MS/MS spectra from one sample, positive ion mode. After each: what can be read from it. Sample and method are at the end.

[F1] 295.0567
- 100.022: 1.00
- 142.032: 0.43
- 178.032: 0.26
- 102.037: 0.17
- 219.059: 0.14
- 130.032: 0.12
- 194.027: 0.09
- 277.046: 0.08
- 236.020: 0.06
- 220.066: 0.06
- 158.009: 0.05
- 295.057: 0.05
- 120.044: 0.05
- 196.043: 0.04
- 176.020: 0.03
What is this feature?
C13H15N2O2S2+; most likely C13H14N2O2S2 as [M+H]+. No structure assigned. Estimated probability 0.87. RT 3.1 min.
Assigned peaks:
295.057 C13H15N2O2S2+ (precursor)
277.046 C13H13N2OS2+ loss of H2O
236.020 C11H10NOS2+ loss of C2H5NO
219.059 C11H11N2OS+ loss of C2H4OS
194.027 C9H8NO2S+
178.032 C9H8NOS+
158.009 C6H8NS2+
142.032 C6H8NOS+
130.032 C5H8NOS+
120.044 C7H6NO+
102.037 C4H8NS+
100.022 C4H6NS+

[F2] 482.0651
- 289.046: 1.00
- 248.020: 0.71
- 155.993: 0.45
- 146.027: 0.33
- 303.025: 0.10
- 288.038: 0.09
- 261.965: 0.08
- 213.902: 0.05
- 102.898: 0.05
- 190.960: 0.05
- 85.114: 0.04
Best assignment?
Ranked ion formulas (unconfirmed): C22H16N3O8S+ (score 0.14, explains 82%). RT 3.2 min.

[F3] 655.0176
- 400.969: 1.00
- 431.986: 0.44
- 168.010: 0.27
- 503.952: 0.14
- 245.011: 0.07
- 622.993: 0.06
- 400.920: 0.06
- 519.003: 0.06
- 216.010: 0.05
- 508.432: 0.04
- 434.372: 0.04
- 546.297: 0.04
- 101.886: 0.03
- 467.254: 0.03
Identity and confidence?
Likely inorganic or metal-containing ion. Estimated probability 0.80. RT 3.0 min.

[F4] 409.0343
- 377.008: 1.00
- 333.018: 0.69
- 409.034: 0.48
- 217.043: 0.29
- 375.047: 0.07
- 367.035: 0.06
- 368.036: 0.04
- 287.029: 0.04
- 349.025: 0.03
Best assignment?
Precursor loses CH4O to 377.008. Ranked ion formulas (unconfirmed): C16H13N2O9S+ (score 0.67, explains 91%). The first would be C16H12N2O9S as [M+H]+. Under C16H13N2O9S+: assigned ions: 377.008 C15H9N2O8S+, 375.047 C16H11N2O9+, 333.018 C14H9N2O6S+, 217.043 C11H9N2OS+. RT 3.4 min.

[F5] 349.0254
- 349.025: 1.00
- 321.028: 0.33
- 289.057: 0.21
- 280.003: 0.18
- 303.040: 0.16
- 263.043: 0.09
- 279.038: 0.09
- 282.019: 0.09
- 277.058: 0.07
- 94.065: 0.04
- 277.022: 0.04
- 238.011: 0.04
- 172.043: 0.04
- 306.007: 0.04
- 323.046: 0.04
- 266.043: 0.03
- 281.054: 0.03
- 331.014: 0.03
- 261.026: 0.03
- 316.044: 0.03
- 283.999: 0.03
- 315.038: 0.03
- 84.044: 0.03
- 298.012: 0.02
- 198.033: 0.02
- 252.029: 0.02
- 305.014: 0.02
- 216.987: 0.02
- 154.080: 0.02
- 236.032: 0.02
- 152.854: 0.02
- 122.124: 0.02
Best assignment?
By mass alone: 94.065 C6H8N+, 84.044 C4H6NO+. RT 3.4 min.

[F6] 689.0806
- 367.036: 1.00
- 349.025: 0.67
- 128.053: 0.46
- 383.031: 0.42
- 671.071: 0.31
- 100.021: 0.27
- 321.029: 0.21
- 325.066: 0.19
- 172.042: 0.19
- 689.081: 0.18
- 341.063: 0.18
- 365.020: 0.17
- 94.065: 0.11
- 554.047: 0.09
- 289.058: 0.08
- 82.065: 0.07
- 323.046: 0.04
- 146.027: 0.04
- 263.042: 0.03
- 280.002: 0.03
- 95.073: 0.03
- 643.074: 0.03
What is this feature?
Precursor loses H2O to 671.071. By mass alone: 94.065 C6H8N+, 82.065 C5H8N+. RT 3.4 min.

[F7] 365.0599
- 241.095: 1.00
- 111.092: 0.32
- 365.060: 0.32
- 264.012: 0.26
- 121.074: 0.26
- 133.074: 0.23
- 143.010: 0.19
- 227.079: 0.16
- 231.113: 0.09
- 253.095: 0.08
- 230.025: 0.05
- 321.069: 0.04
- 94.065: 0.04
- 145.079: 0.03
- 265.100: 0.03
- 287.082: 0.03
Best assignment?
Ion formula probably C14H18N2NaO4S2+. This ion alone may not settle the call. Estimated probability 0.70. RT 3.1 min.
Assigned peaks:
365.060 C14H18N2NaO4S2+ (precursor)
264.012 C10H11NNaO2S2+
253.095 C13H14N2NaO2+
241.095 C12H14N2NaO2+
231.113 C13H15N2O2+
230.025 C10H9NNaO2S+
227.079 C11H12N2NaO2+
143.010 C7H4NaO2+
133.074 C6H10N2Na+
121.074 C5H10N2Na+
111.092 C6H11N2+

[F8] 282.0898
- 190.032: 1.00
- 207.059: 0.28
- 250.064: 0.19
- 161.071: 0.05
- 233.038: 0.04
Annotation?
Precursor loses CH4O to 250.064, C2H5NO2 to 207.059. Ranked ion formulas (unconfirmed): C12H16N3O3S+ (score 0.36, explains 100%). RT 3.3 min.

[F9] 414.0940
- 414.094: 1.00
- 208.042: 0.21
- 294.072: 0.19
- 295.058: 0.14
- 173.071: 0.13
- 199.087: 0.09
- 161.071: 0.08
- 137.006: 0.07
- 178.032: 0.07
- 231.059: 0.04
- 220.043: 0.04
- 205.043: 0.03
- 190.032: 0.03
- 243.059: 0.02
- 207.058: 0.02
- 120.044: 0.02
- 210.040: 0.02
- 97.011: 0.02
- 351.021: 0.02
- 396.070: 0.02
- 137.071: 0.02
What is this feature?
C20H20N3O3S2+; most likely C20H19N3O3S2 as [M+H]+. No structure assigned. This scan alone may not settle the call. Estimated probability 0.90. RT 3.4 min.
Assigned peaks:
414.094 C20H20N3O3S2+ (precursor)
295.058 C13H15N2O2S2+
294.072 C13H16N3OS2+
243.059 C13H11N2OS+
231.059 C12H11N2OS+
220.043 C11H10NO2S+
210.040 C10H12NS2+
208.042 C10H10NO2S+
207.058 C10H11N2OS+
205.043 C10H9N2OS+
199.087 C12H11N2O+
190.032 C10H8NOS+
178.032 C9H8NOS+
173.071 C10H9N2O+
161.071 C9H9N2O+
137.071 C7H9N2O+
137.006 C7H5OS+
120.044 C7H6NO+
97.011 C5H5S+

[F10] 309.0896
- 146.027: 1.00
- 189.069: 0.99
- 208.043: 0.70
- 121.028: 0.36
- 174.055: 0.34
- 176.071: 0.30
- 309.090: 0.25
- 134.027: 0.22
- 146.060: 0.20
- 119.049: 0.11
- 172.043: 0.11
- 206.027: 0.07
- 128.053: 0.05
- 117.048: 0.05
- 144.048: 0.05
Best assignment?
Likely calcium adduct ion: CaC14H18N2O2Na+. Estimated probability 0.51. RT 3.1 min.

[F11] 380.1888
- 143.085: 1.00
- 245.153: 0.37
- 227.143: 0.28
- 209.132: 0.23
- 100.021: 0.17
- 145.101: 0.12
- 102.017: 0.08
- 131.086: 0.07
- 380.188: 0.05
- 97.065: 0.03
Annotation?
Ion formula probably C20H30NO4S+. Estimated probability 0.51. RT 3.5 min.
Assigned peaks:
380.188 C20H30NO4S+ (precursor)
245.153 C16H21O2+
227.143 C16H19O+
209.132 C16H17+
145.101 C11H13+
143.085 C11H11+
131.086 C10H11+
100.021 C4H6NS+

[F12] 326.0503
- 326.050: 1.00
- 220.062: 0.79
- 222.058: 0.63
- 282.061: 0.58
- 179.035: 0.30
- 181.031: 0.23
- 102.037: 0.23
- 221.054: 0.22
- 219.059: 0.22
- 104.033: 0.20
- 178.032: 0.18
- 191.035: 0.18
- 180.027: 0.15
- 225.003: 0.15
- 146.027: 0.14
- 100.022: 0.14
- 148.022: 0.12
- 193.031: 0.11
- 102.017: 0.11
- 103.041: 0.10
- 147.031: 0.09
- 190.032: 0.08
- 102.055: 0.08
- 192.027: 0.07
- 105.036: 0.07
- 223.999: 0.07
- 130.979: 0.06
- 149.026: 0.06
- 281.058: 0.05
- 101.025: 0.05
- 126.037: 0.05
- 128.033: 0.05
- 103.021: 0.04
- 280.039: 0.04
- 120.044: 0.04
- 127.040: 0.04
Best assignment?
Precursor loses CO2 to 282.061. By mass alone: 102.055 C4H8NO2+. RT 3.2 min.

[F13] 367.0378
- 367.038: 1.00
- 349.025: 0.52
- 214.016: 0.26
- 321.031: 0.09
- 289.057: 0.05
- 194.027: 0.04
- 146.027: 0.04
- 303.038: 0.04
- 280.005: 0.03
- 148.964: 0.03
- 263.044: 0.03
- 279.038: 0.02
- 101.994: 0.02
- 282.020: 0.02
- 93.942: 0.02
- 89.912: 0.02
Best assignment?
Precursor loses CH2O2 to 321.031. Ranked ion formulas (unconfirmed): C10H15N4O7S2+ (score 0.14, explains 85%). RT 3.3 min.

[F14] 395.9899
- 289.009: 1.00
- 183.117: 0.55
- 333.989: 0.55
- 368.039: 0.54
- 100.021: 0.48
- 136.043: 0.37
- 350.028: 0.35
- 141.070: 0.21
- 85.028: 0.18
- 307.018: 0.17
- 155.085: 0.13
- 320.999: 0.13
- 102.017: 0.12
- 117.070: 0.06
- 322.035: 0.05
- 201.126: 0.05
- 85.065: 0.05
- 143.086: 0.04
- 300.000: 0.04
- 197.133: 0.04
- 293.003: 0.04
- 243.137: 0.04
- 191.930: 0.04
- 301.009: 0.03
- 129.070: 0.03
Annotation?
By mass alone: 155.085 C12H11+, 141.070 C11H9+, 117.070 C9H9+, 85.028 C4H5O2+. RT 3.0 min.

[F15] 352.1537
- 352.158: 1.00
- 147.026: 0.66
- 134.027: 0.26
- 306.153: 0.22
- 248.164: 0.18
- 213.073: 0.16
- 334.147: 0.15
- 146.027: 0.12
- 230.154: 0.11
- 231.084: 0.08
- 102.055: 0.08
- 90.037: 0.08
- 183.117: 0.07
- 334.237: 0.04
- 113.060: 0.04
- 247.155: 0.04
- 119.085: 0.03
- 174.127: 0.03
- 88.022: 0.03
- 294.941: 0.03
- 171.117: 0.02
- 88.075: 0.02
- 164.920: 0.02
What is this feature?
By mass alone: 119.085 C9H11+, 113.060 C6H9O2+, 102.055 C4H8NO2+. RT 3.2 min.

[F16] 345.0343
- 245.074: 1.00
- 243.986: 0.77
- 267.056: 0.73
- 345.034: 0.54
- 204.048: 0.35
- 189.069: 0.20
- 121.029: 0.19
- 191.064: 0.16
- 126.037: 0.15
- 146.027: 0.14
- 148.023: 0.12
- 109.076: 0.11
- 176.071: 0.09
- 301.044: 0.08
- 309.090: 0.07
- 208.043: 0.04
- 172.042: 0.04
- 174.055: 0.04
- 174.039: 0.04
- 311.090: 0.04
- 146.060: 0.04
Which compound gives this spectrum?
C14H14N2NaO3S2+; most likely C14H14N2O3S2 as [M+Na]+. No structure assigned. Estimated probability 0.80. RT 3.3 min.
Possible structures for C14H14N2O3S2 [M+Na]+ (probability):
CN1C(C(=O)O)CSC1c1csc(-c2ccccc2O)n1 42%
none of these 58%
Assigned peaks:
345.034 C14H14N2NaO3S2+ (precursor)
301.044 C13H14N2NaOS2+ loss of CO2
267.056 C13H12N2NaOS+ loss of CH2O2S
245.074 C13H13N2OS+ loss of CHNaO2S
243.986 C10H7NNaOS2+
208.043 C10H10NO2S+
204.048 C11H10NOS+
191.064 C10H11N2S+
176.071 C10H10NO2+
172.042 C7H10NO2S+
146.027 C5H8NO2S+
126.037 C6H8NS+
121.029 C7H5O2+
109.076 C6H9N2+

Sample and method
Sample origin: Pseudomonas
MS platform: Q Exactive
Study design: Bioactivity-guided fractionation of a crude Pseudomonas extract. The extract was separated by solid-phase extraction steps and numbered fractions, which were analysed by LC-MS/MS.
Preparation in this study: Crude Pseudomonas extract fractionated by SPE (20-100%) and numbered chromatographic fractions; LC-MS/MS on a Q Exactive.
Run details: fraction: 7
Dataset: Fractions Pseudomonas
